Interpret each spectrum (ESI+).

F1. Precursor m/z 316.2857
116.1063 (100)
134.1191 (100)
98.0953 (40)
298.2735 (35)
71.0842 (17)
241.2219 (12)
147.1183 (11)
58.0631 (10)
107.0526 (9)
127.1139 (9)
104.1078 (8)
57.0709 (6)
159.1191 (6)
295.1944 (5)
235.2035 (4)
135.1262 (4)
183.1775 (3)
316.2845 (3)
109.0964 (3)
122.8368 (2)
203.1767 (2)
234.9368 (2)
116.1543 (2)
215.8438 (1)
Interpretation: Ion formula probably C18H38NO3+. Another ion of the same compound would help confirm this. Retention time: 16.2 min.

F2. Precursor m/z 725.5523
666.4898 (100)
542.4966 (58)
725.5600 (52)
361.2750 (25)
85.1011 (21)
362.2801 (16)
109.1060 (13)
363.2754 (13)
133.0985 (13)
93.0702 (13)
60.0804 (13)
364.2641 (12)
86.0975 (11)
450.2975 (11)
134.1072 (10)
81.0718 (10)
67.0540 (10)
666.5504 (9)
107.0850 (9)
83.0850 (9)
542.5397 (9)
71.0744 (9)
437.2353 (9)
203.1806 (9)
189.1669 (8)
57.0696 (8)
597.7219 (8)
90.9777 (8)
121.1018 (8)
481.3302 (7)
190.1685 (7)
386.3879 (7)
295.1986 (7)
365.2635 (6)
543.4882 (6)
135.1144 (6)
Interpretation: No formula scored well. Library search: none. Retention time: 16.4 min.

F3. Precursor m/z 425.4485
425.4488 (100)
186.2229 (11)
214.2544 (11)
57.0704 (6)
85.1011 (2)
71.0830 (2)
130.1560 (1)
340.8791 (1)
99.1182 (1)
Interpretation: Likely 1-dodecyl-3-tetradecylurea, CCCCCCCCCCCCCCNC(=O)NCCCCCCCCCCCC or a close isomer (C27H56N2O, [M+H]+). Likely class: Organic carbonic acids and derivatives. (p = 0.74). Retention time: 16.4 min.
Ranked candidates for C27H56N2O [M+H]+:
- 1-dodecyl-3-tetradecylurea, CCCCCCCCCCCCCCNC(=O)NCCCCCCCCCCCC (74%)
- other (26%)
Assigned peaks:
- 57.0704 C4H9+
- 85.1011 C6H13+
- 99.1182 C7H15+
- 186.2229 C12H28N+
- 214.2544 C14H32N+
- 425.4488 C27H57N2O+ (precursor)

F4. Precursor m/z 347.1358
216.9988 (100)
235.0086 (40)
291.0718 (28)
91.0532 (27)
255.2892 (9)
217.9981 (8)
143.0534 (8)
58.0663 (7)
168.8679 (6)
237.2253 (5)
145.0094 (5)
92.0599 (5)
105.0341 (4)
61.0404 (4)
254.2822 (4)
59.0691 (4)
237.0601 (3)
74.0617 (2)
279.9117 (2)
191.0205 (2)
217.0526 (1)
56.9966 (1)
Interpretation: Losses from the precursor: C4H8 to 291.0718. No formula scored well. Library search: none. Retention time: 15.8 min.

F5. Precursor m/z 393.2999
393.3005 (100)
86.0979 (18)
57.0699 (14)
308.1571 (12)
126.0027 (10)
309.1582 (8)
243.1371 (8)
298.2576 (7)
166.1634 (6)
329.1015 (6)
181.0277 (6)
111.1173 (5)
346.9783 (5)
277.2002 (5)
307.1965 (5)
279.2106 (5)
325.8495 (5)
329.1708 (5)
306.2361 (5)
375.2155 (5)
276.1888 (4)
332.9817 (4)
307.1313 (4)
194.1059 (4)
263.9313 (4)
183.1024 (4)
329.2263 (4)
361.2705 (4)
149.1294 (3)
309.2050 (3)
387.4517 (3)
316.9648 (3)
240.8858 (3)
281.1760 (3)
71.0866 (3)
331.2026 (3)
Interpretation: No formula scored well. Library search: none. Retention time: 16.0 min.

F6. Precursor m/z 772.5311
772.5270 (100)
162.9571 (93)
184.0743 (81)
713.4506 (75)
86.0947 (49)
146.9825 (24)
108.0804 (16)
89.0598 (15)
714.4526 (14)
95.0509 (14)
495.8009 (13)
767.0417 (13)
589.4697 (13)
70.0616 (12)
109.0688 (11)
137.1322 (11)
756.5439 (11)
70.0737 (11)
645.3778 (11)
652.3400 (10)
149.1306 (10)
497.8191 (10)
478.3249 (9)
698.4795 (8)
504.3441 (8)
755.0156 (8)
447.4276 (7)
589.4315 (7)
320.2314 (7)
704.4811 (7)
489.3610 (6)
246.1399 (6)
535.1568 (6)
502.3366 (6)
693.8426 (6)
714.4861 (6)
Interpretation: Ion formula probably C45H75NO7P+. Retention time: 16.2 min.

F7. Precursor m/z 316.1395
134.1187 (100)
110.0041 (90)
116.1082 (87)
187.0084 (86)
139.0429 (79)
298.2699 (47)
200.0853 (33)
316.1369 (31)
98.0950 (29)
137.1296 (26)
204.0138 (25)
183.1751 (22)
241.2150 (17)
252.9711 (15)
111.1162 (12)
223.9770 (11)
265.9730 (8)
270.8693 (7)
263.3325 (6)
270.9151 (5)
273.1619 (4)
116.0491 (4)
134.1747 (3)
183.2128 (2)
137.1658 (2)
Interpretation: No formula scored well. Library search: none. Retention time: 16.2 min.

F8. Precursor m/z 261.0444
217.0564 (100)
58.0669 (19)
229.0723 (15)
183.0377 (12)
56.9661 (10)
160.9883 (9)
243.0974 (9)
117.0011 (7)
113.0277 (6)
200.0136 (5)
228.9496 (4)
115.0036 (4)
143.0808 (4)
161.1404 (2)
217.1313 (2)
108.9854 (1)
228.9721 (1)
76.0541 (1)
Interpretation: Probably not a sample metabolite as such: calcium adduct ion, CaC12H13O4+. A better scan would help confirm this. (p = 0.79). Retention time: 15.8 min.

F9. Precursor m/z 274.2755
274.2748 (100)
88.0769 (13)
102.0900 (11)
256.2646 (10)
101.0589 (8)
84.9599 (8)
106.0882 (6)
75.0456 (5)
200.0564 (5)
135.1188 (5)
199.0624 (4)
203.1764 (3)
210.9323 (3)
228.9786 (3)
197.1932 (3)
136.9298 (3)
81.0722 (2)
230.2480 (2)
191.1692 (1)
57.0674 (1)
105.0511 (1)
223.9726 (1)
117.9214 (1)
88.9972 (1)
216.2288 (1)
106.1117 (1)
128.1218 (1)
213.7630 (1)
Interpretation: Tentatively Lauryldiethanolamine, CCCCCCCCCCCCN(CCO)CCO or a related isomer (C16H35NO2, [M+H]+). Retention time: 16.0 min.

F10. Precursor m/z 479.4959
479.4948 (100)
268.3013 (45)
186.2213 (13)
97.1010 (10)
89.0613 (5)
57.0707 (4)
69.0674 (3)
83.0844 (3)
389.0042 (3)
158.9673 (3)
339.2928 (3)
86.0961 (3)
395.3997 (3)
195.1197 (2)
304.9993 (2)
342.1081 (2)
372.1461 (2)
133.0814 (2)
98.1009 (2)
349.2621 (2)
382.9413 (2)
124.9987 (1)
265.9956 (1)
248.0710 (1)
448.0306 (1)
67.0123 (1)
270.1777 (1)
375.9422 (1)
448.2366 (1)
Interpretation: Ranked ion formulas (unconfirmed): C31H63N2O+ 0.37. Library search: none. Retention time: 16.1 min.

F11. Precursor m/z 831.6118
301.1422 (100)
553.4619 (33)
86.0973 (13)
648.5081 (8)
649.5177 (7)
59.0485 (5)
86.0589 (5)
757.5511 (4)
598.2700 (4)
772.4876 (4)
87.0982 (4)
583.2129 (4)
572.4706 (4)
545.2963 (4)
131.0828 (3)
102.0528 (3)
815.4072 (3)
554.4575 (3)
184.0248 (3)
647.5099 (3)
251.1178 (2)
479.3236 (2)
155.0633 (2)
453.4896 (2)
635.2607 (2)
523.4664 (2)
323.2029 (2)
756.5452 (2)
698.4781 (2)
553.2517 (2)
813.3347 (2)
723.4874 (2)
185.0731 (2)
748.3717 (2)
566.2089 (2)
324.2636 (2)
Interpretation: No formula scored well. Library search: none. Retention time: 15.8 min.

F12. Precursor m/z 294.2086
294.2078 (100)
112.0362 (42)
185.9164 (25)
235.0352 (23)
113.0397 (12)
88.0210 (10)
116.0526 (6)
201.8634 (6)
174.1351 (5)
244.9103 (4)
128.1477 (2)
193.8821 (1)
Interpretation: Ion formula probably C17H28NO3+. A better scan would help confirm this. Retention time: 16.1 min.

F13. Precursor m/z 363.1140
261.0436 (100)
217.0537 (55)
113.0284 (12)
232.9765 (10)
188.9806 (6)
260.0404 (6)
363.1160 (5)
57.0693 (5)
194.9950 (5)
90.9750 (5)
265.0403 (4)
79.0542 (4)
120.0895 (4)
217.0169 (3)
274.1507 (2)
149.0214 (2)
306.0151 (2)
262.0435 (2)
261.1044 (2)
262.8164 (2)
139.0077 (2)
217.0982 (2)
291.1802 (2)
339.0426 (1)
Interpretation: Ion C18H20ClN2O4+, likely [M+H]+ of C18H19ClN2O4; structure open. A better scan would help confirm this. (p = 0.71). Retention time: 15.8 min.
Assigned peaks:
- 57.0693 C4H9+
- 194.9950 C8H4ClN2O2+
- 217.0537 C12H10ClN2+
- 261.0436 C13H10ClN2O2+
- 265.0403 C17H10ClO+

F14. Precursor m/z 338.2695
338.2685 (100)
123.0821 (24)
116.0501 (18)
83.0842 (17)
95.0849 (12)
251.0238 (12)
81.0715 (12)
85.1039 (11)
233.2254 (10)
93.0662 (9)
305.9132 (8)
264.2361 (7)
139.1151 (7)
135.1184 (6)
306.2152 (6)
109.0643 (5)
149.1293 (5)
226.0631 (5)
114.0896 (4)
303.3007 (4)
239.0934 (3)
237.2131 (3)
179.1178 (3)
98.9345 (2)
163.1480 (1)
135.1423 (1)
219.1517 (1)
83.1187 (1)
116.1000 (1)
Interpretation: Ion formula probably C18H37NNaO3+. Another ion of the same compound would help confirm this. Retention time: 16.2 min.

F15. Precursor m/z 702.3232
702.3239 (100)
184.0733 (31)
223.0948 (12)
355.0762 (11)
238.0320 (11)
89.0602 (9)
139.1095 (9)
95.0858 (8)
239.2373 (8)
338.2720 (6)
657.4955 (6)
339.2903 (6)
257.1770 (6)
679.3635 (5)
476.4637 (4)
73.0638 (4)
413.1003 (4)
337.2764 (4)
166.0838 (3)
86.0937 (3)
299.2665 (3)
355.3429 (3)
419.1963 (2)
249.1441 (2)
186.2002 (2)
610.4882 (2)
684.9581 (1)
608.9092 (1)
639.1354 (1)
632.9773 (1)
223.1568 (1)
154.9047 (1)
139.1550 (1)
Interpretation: No formula scored well. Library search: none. Retention time: 16.2 min.

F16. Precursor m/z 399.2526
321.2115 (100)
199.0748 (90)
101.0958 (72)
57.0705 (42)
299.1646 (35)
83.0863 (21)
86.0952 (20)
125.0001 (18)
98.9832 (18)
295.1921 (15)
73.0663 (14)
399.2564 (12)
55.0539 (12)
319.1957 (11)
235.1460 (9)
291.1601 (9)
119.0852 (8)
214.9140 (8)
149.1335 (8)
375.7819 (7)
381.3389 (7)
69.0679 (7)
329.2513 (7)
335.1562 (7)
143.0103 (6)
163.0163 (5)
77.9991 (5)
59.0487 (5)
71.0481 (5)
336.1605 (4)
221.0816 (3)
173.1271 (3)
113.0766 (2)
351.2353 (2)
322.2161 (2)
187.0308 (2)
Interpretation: No formula scored well. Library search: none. Retention time: 16.1 min.

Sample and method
Species: Mus musculus
Instrument: 6545 Q-TOF LC/MS
Latitude and longitude as deposited: 40.00 N, 83.02 W
Treatment: LPS, no vesicle treatment
Extract: chloroform-methanol-water (1:3:1)
Health: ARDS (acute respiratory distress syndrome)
Material: bronchoalveolar lavage fluid
Dataset: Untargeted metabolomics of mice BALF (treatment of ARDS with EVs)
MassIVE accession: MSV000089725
